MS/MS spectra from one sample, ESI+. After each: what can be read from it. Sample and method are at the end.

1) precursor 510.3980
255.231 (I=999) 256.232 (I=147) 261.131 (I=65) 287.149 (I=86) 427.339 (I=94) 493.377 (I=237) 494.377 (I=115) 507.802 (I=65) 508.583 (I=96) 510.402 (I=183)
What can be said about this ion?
[M+NH4]+ of C26H52O8; a weak lead is CCCCCCCCCCCCCC(=O)OCCOCCOCCOCCOCCOCCO or something close to it. Likely class: Fatty Acyls. A better scan would help confirm this. (p = 0.50). tR 7.4 min.
Annotated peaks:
- 255.231 = C16H31O2+
- 261.131 = C12H21O6+
- 427.339 = C25H47O5+ loss of CH9NO3
- 493.377 = C26H53O8+ loss of NH3
- 510.402 = C26H56NO8+ (precursor)
Ranked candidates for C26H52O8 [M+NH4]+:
- CCCCCCCCCCCCCC(=O)OCCOCCOCCOCCOCCOCCO, p=0.50
- not listed, p=0.50

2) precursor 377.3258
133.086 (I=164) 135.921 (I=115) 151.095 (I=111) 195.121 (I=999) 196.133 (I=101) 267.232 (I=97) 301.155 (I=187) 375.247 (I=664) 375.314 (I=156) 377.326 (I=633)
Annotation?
C21H45O5+; most likely C21H44O5 as [M+H]+. No structure assigned. A better scan would help confirm this. (p = 0.75). tR 6.5 min.
Annotated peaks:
- 151.095 = C6H15O4+
- 195.121 = C8H19O5+
- 377.326 = C21H45O5+ (precursor)
Ranked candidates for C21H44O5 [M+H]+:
- 2-[2-[2-(2-tridecoxyethoxy)ethoxy]ethoxy]ethanol, CCCCCCCCCCCCCOCCOCCOCCOCCO, p=0.27
- 2-[2-[2-(2-tridecan-6-yloxyethoxy)ethoxy]ethoxy]ethanol, CCCCCCCC(CCCCC)OCCOCCOCCOCCO, p=0.06
- 2-[2-[2-(2-tridecan-7-yloxyethoxy)ethoxy]ethoxy]ethanol, CCCCCCC(CCCCCC)OCCOCCOCCOCCO, p=0.06
- 2-[2-[2-(2-tridecan-5-yloxyethoxy)ethoxy]ethoxy]ethanol, CCCCCCCCC(CCCC)OCCOCCOCCOCCO, p=0.06
- not listed, p=0.55

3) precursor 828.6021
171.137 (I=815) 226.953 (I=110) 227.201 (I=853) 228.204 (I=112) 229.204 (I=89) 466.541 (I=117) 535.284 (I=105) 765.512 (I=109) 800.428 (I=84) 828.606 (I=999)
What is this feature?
Tentative composition C46H85NO9P+. The selected precursor is its M+2 isotope peak. (p = 0.59). tR 9.4 min.

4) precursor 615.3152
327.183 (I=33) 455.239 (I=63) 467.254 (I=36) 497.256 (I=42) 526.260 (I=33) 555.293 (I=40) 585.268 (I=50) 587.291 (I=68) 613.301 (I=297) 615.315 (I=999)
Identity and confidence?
Tentative composition C32H48NaO10+. tR 3.3 min.

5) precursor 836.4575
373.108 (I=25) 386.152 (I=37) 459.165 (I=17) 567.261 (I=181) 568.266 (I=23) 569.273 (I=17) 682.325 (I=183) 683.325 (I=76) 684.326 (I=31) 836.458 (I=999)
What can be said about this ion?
Tentative composition C43H67N5NaO8S+. (p = 0.58). tR 4.3 min.
Ranked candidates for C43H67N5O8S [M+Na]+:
- Apratoxin S7, CCC(C)C1C(=O)N2CCCC2C(=O)OC(C(C)(C)C)CC(C)CC(O)CC2=NC(CCC(=O)NC(Cc3ccc(OC)cc3)C(=O)N(C)C(C)C(=O)N1C)CS2, p=0.44
- not listed, p=0.56

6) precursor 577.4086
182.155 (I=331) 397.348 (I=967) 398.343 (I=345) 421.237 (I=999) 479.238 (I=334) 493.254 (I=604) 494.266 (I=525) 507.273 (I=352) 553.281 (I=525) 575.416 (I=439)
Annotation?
Tentative composition C34H57O7+. Some main peaks are unassigned, so the spectrum may be mixed. tR 7.3 min.

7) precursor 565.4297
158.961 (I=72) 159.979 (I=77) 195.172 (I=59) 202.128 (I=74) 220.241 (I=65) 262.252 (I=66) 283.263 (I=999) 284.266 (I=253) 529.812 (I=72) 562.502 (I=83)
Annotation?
Tentative composition C30H61O9+. A better scan would help confirm this. (p = 0.77). tR 8.5 min.
Annotated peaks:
- 283.263 = C18H35O2+

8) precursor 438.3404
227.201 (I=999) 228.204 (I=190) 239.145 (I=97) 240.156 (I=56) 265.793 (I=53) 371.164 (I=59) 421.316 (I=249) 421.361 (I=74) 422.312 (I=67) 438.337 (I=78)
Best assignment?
[M+NH4]+ of C22H44O7; a weak lead is CCCCCCCCCCCC(=O)OCCOCCOCCOCCOCCO or something close to it. A better scan would help confirm this. (p = 0.58). tR 6.1 min.
Annotated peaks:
- 227.201 = C14H27O2+
- 421.316 = C22H45O7+ loss of NH3
- 422.312 = C21H44NO7+ loss of CH4
Ranked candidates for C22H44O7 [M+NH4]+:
- CCCCCCCCCCCC(=O)OCCOCCOCCOCCOCCO, p=0.58
- not listed, p=0.42

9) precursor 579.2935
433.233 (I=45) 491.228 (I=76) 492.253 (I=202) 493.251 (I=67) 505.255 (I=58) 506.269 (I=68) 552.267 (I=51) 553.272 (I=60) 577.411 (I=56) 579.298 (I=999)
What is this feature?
Tentative composition C32H44NaO8+. tR 8.9 min.

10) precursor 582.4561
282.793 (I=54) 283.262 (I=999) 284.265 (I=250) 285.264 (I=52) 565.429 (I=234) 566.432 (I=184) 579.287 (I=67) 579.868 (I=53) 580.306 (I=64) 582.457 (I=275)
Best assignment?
[M+NH4]+ of C30H60O9; probably CCCCCCCCCCCCCCCC(=O)OCCOCCOCCOCCOCCOCCOCCO or a near isomer. Likely class: Fatty Acyls. (p = 0.70). tR 8.5 min.
Annotated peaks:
- 283.262 = C18H35O2+
- 565.429 = C30H61O9+ loss of NH3
- 566.432 = C29H60NO9+ loss of CH4
- 582.457 = C30H64NO9+ (precursor)
Ranked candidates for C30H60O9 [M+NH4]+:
- CCCCCCCCCCCCCCCC(=O)OCCOCCOCCOCCOCCOCCOCCO, p=0.70
- not listed, p=0.30

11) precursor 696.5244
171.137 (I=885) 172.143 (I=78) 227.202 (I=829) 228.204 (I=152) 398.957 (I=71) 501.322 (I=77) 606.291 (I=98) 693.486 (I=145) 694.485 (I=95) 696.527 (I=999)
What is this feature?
[M+NH4]+ of C36H70O11; a weak lead is CCCCCCCCCCCC(=O)OCCOCCOCCOCCOCCOCCOCCOCCOC(=O)CCCCCCC or something close to it. A better scan would help confirm this. (p = 0.57). tR 9.7 min.
Annotated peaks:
- 171.137 = C10H19O2+
- 227.202 = C14H27O2+
- 501.322 = C23H49O11+
- 696.527 = C36H74NO11+ (precursor)
Ranked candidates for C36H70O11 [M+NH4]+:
- CCCCCCCCCCCC(=O)OCCOCCOCCOCCOCCOCCOCCOCCOC(=O)CCCCCCC, p=0.57
- CCCCCCCCCCCC(=O)OCCOCCOCCOCCOCCOCCOCCOCCOC(=O)C(CC)CCCC, p=0.05
- not listed, p=0.38

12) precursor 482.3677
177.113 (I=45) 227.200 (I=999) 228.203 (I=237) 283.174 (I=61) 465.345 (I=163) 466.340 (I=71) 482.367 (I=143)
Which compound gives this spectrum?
[M+NH4]+ of C24H48O8; probably CCCCCCCCCCCC(=O)OCCOCCOCCOCCOCCOCCO or a near isomer. Likely class: Fatty Acyls. (p = 0.74). tR 6.1 min.
Annotated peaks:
- 177.113 = C8H17O4+
- 227.200 = C14H27O2+
- 283.174 = C12H27O7+
- 465.345 = C24H49O8+ loss of NH3
- 466.340 = C23H48NO8+ loss of CH4
- 482.367 = C24H52NO8+ (precursor)
Ranked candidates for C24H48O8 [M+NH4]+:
- CCCCCCCCCCCC(=O)OCCOCCOCCOCCOCCOCCO, p=0.74
- not listed, p=0.26

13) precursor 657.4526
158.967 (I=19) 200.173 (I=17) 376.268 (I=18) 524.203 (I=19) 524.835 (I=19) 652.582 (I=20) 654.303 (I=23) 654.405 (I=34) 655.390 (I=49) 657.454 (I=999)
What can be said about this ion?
Tentative composition C34H66NaO10+. Another ion of the same compound would help confirm this. tR 9.7 min.

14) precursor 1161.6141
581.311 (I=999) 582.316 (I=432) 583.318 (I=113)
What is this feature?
Tentative composition C70H81N8O8+. Another ion of the same compound would help confirm this. Some main peaks are unassigned, so the spectrum may be mixed. tR 7.2 min.

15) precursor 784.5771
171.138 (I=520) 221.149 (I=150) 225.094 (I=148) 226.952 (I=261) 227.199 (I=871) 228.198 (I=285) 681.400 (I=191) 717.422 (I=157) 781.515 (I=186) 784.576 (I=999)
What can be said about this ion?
Composition C40H82NO13+; not identified further. A better scan would help confirm this. tR 9.5 min.

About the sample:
Species: Cyanobacteria
MS platform: maXis
Preparation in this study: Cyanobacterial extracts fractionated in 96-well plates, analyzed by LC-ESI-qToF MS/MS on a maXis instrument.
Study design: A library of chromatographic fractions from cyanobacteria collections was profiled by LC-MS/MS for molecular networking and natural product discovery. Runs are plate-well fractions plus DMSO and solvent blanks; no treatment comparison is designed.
Run details: method: LC-ESI-qToF MS/MS, maXis
Study: Cyanobacteria
